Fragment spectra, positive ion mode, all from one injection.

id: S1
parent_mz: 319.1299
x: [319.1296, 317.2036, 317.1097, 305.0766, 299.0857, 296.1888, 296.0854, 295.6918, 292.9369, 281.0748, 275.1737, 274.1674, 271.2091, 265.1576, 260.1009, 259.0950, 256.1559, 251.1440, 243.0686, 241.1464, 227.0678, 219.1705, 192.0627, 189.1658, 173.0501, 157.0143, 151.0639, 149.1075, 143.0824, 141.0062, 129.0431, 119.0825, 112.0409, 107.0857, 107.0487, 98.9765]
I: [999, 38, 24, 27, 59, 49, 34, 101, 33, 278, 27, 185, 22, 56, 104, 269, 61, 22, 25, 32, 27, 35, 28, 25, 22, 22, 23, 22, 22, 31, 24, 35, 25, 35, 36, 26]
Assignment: Ion formula probably C19H20NaO3+. This ion alone may not settle the call. RT = 7.8 min

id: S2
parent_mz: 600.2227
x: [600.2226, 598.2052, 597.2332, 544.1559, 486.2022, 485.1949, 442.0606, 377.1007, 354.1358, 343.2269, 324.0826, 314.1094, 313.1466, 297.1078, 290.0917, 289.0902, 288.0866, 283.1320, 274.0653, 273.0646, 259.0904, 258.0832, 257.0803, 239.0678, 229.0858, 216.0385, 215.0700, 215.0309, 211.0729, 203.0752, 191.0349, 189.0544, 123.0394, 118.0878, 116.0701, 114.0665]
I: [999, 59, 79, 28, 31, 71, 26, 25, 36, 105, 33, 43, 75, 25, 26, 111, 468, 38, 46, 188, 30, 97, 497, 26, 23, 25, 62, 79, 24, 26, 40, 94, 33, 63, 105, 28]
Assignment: Ion formula probably C34H34NO9+. RT = 7.7 min

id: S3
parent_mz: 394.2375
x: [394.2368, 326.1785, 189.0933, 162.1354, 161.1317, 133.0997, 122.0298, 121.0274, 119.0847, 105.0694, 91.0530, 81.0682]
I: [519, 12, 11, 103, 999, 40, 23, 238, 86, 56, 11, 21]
label: ["C25H32NO3+ (precursor)", null, null, null, "C12H17+", null, null, "C7H5O2+", "C9H11+", "C8H9+", null, null]
Assignment: Ion formula probably C25H32NO3+. RT = 7.3 min

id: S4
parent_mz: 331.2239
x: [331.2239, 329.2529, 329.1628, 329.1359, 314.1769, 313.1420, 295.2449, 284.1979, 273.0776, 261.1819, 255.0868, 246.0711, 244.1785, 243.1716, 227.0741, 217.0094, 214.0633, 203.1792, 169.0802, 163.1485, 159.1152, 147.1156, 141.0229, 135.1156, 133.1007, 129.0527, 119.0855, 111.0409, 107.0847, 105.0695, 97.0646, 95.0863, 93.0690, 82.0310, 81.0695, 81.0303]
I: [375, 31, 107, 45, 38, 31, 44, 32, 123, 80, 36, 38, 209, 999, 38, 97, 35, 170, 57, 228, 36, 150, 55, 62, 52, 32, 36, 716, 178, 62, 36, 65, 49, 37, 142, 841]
label: ["C19H32NaO3+ (precursor)", null, null, null, null, null, null, null, null, "C15H26NaO2+ (C4H6O lost)", null, null, null, "C15H24NaO+ (C4H8O2 lost)", null, null, null, "C15H23+", null, null, null, "C11H15+", null, "C10H15+", "C10H13+", null, null, "C4H8NaO2+", "C8H11+", "C8H9+", null, null, "C7H9+", null, "C6H9+", "C3H6NaO+"]
Assignment: Ion formula probably C19H32NaO3+. Likely class: Prenol lipids. RT = 7.3 min.
Candidates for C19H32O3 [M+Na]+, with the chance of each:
CC1=CC2C(CC1OC(=O)C(C)C)C(C)CCC2C(C)(C)O: 23%
not listed: 77%

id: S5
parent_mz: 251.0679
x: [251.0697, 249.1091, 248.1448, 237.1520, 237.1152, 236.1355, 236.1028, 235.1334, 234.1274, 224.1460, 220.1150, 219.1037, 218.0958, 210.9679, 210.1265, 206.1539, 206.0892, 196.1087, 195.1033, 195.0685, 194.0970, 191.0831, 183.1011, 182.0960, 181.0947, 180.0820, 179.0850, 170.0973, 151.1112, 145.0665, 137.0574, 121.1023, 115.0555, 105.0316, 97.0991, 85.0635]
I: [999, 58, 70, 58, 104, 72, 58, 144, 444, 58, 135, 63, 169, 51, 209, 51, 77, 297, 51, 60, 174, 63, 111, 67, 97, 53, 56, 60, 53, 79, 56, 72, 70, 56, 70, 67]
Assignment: Not annotated. RT = 7.6 min

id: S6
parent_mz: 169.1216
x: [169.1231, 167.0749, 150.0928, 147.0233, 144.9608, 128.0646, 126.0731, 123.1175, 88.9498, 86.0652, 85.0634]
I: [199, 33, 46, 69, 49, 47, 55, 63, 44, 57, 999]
label: ["C10H17O2+ (precursor)", null, null, null, null, null, null, null, null, null, "C5H9O+ (C5H8O lost)"]
Assignment: Composition C10H17O2+; not identified further. A better scan would help confirm this. RT = 7.8 min

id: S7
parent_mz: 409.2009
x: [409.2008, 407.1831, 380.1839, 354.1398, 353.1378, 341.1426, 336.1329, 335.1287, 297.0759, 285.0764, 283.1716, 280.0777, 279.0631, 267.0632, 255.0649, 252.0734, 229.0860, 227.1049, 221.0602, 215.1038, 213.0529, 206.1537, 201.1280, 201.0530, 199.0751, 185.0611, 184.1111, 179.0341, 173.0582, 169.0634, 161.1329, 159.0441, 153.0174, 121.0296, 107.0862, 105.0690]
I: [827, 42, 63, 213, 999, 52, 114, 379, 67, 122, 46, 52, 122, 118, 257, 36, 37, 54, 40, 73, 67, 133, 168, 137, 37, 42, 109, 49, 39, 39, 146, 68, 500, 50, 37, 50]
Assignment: Composition C25H29O5+; not identified further. RT = 7.7 min

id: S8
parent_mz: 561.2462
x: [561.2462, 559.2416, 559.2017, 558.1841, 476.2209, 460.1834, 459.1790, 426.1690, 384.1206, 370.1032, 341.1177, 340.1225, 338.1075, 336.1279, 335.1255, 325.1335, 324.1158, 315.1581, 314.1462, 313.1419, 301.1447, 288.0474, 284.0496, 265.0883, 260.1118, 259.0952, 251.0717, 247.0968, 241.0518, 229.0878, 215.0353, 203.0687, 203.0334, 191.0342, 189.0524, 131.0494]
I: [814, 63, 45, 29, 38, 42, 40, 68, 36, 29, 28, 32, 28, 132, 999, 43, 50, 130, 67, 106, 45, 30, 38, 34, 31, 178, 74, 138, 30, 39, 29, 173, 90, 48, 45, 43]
label: ["C31H38NaO8+ (precursor)", null, null, null, null, null, null, null, null, null, null, null, null, null, "C21H19O4+", null, null, "C19H23O4+", null, "C19H21O4+", null, null, null, null, null, "C15H15O4+", "C7H16NaO8+", null, null, null, null, "C12H11O3+", "C11H7O4+", null, null, "C9H7O+"]
Assignment: Ion formula probably C31H38NaO8+. A better scan would help confirm this. RT = 7.5 min

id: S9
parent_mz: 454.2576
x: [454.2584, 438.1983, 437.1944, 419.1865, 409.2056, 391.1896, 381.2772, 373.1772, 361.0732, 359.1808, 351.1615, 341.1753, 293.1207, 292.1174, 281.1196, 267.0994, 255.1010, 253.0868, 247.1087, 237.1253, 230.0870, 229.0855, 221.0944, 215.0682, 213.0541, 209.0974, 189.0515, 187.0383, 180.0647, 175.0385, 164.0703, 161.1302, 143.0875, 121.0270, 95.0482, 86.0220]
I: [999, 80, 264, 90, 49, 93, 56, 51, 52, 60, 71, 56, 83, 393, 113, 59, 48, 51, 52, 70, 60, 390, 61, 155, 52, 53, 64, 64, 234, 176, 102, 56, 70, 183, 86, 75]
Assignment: Fragments with one fitting formula: 95.0482 C6H7O+. RT = 7.4 min

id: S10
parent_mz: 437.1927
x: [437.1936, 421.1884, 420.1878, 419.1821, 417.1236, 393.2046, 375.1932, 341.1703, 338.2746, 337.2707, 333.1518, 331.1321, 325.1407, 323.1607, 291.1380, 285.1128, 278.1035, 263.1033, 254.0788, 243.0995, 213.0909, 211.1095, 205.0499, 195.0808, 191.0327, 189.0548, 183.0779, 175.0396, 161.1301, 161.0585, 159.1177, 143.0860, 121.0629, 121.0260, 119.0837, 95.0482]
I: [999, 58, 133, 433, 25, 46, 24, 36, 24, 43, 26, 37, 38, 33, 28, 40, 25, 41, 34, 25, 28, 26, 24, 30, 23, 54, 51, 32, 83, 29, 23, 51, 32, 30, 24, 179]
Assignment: Ion formula probably C24H30NaO6+. RT = 7.4 min

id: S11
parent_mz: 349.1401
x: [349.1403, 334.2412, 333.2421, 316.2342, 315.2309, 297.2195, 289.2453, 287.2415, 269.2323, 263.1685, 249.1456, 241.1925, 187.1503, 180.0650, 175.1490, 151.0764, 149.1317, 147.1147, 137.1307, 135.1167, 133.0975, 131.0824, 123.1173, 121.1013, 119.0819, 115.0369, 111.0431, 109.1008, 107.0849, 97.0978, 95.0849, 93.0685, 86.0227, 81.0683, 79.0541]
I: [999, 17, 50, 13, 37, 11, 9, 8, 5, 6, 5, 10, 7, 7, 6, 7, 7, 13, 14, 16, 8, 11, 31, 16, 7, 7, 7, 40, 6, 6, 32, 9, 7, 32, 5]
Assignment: Composition C20H22NaO4+; not identified further. This ion alone may not settle the call. RT = 8.0 min

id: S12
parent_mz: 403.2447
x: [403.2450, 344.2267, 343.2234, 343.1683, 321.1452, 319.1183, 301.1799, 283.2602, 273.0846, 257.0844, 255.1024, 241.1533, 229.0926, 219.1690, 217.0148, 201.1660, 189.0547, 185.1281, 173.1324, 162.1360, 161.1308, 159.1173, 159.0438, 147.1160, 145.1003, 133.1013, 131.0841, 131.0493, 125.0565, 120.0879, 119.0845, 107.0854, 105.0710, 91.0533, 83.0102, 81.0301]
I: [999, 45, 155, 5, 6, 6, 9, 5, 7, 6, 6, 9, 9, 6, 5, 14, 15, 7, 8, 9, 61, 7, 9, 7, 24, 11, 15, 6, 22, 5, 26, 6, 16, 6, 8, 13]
label: ["C22H36NaO5+ (precursor)", null, "C20H32NaO3+ (C2H4O2 lost)", null, null, null, null, null, null, null, null, null, null, null, null, null, null, null, "C13H17+", null, "C12H17+", null, "C10H7O2+", "C11H15+", "C11H13+", "C10H13+", "C10H11+", null, "C5H10NaO2+", null, "C9H11+", null, null, "C7H7+", "C2H4NaO2+", "C3H6NaO+"]
Assignment: Composition C22H36NaO5+; not identified further. A better scan would help confirm this. RT = 7.5 min

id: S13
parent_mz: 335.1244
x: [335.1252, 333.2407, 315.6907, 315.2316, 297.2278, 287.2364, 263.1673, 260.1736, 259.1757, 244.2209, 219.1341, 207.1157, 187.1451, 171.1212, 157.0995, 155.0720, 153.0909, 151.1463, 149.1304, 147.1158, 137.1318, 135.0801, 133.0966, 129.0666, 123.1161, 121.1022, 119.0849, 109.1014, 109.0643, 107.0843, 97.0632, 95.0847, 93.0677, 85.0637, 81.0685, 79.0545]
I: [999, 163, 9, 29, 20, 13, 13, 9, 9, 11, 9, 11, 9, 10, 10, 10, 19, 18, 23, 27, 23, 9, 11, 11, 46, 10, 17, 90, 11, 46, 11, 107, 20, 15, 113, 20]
label: ["C19H20NaO4+ (precursor)", null, null, null, null, null, null, null, null, null, null, "C16H15+", null, null, "C12H13+", null, "C9H13O2+", null, null, "C11H15+", null, "C9H11O+", null, null, "C9H15+", null, "C9H11+", "C8H13+", "C7H9O+", "C8H11+", null, "C7H11+", null, "C5H9O+", "C6H9+", "C6H7+"]
Assignment: Likely formula C19H20O4 ([M+Na]+, ion C19H20NaO4+). This ion alone may not settle the call. RT = 7.4 min

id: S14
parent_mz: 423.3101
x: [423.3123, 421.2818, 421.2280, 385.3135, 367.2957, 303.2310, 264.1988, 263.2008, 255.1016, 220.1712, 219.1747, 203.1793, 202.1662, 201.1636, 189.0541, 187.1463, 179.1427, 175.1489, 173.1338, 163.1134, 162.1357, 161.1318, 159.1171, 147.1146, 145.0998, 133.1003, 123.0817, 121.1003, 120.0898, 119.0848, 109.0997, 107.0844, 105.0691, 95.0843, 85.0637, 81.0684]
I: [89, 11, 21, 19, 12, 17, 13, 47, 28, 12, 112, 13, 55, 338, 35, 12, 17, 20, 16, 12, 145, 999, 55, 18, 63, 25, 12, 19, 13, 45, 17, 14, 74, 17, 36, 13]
label: ["C25H43O5+ (precursor)", null, null, null, null, null, null, null, null, null, null, null, null, "C15H21+", null, null, null, null, null, null, null, "C12H17+", null, null, "C11H13+", null, null, null, null, "C9H11+", null, null, "C8H9+", null, null, null]
Assignment: Ion formula probably C25H43O5+. RT = 7.8 min

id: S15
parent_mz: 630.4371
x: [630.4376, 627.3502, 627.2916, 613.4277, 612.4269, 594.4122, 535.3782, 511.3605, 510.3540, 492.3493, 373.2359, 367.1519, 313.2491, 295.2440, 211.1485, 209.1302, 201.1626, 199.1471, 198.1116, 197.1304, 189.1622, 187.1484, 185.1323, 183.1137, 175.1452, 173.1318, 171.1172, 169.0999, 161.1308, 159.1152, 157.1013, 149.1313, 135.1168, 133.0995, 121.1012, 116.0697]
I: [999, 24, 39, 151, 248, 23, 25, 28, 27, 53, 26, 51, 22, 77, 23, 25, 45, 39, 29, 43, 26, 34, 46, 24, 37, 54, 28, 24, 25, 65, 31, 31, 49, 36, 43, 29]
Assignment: Fragments with one fitting formula: 173.1318 C13H17+, 169.0999 C13H13+, 149.1313 C11H17+, 116.0697 C5H10NO2+. RT = 7.3 min

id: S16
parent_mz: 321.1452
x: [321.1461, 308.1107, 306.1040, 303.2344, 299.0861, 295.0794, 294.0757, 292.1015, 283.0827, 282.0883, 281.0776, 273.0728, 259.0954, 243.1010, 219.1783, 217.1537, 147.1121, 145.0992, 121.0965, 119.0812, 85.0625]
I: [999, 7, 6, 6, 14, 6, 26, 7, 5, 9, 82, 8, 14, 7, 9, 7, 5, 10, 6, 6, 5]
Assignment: Composition C19H22NaO3+; not identified further. This ion alone may not settle the call. RT = 7.2 min

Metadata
Source: Citrus sinensis
Acquired on: maXis 4G
Study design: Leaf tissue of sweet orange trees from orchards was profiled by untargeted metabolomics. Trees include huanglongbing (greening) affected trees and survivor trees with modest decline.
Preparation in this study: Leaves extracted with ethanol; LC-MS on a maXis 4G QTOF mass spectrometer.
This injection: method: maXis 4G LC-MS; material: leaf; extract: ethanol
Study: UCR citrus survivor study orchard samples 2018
